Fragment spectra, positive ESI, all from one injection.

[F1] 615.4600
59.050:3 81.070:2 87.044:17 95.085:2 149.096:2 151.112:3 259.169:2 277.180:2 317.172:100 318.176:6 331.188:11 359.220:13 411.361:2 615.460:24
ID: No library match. Formula candidates: C36H64NaO6+, score 0.24. Low-mass fragments fit 87.044 C4H7O2+. tR 6.8 min.

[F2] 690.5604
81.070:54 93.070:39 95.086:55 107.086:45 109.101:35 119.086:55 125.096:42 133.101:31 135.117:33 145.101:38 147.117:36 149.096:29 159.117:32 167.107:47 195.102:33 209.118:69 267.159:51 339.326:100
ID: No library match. No formula scored well. Low-mass fragments fit 159.117 C12H15+, 147.117 C11H15+, 145.101 C11H13+, 135.117 C10H15+, 119.086 C9H11+, 109.101 C8H13+, 107.086 C8H11+, 95.086 C7H11+, 93.070 C7H9+, 81.070 C6H9+. tR 7.2 min.

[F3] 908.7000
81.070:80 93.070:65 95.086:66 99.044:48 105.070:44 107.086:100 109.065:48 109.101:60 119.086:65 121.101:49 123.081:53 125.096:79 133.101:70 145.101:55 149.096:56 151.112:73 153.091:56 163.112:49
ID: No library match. No formula scored well. Low-mass fragments fit 163.112 C11H15O+, 145.101 C11H13+, 119.086 C9H11+, 109.101 C8H13+, 107.086 C8H11+, 105.070 C8H9+, 99.044 C5H7O2+, 95.086 C7H11+, 93.070 C7H9+, 81.070 C6H9+. tR 7.2 min.

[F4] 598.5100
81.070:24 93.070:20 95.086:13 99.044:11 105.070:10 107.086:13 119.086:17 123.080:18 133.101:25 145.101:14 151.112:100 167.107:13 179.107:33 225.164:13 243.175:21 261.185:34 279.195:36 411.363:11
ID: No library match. No formula scored well. Low-mass fragments fit 145.101 C11H13+, 119.086 C9H11+, 107.086 C8H11+, 105.070 C8H9+, 95.086 C7H11+, 93.070 C7H9+, 81.070 C6H9+. tR 6.7 min.

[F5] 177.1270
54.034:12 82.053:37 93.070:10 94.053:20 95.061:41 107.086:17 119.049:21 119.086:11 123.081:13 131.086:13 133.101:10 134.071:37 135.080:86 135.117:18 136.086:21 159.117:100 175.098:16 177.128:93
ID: C12H17O+; most likely C12H16O as [M+H]+. No structure assigned. tR 6.9 min.

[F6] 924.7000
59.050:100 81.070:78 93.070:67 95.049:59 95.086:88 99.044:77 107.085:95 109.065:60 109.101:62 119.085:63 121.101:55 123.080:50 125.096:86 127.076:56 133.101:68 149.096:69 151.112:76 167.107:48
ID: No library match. No formula scored well. Low-mass fragments fit 151.112 C10H15O+, 127.076 C7H11O2+, 119.085 C9H11+, 109.101 C8H13+, 107.085 C8H11+, 95.086 C7H11+, 95.049 C6H7O+, 93.070 C7H9+, 81.070 C6H9+, 59.050 C3H7O+. tR 6.9 min.

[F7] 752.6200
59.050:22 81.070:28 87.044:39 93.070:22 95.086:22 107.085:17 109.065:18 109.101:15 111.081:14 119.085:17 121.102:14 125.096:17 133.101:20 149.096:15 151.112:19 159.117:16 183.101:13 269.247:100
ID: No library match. Formula candidates: C48H82NO5+, score 0.47. Low-mass fragments fit 159.117 C12H15+, 151.112 C10H15O+, 119.085 C9H11+, 111.081 C7H11O+, 109.101 C8H13+, 109.065 C7H9O+, 107.085 C8H11+, 95.086 C7H11+, 93.070 C7H9+, 87.044 C4H7O2+, 81.070 C6H9+, 59.050 C3H7O+. tR 7.1 min.

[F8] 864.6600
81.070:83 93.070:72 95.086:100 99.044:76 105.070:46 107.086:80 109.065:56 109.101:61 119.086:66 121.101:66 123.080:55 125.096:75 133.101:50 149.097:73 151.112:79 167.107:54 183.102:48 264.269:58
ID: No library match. No formula scored well. Low-mass fragments fit 119.086 C9H11+, 109.101 C8H13+, 109.065 C7H9O+, 107.086 C8H11+, 105.070 C8H9+, 99.044 C5H7O2+, 95.086 C7H11+, 93.070 C7H9+, 81.070 C6H9+. tR 7.1 min.

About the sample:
Organism: Homo sapiens
Acquired on: Q Exactive
Sample metadata: extract: ethanol-water (9:1); clinical group: healthy; material: oral cavity; method: C18 positive ESI, Q Exactive
Title: Amerindians UrbanizationGradient
